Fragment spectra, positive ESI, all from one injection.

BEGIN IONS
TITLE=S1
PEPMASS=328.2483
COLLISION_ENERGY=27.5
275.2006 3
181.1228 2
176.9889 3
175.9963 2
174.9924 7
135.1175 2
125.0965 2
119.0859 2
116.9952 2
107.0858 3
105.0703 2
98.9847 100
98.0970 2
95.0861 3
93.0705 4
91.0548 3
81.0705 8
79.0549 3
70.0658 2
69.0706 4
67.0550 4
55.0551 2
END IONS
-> Likely formula C18H30O4 ([M+NH4]+, ion C18H34NO4+). Some main peaks are unassigned, so the spectrum may be mixed.

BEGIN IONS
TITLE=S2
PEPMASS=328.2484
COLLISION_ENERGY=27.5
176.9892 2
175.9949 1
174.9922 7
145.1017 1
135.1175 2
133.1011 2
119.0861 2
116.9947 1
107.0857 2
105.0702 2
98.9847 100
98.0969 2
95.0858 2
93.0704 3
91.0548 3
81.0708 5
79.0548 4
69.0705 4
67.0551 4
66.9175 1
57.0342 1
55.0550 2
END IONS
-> Likely formula C18H30O4 ([M+NH4]+, ion C18H34NO4+). Some main peaks are unassigned, so the spectrum may be mixed.

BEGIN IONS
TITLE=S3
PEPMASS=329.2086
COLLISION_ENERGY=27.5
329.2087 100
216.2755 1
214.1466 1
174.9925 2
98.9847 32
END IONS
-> Best ion formula, uncertain: C19H30NaO3+. (p = 0.54).
Possible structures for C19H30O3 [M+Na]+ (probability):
  Oxandrolone, CC12COC(=O)CC1CCC1C2CCC2(C)C1CCC2(C)O: 0.36
  not listed: 0.64

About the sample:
Organism listed for the study: Calliandra haematocephala
Acquired on: Q Exactive
Data set: Reference metabolome of Calliandra haematocephala, several tissues, redundant spectra removed
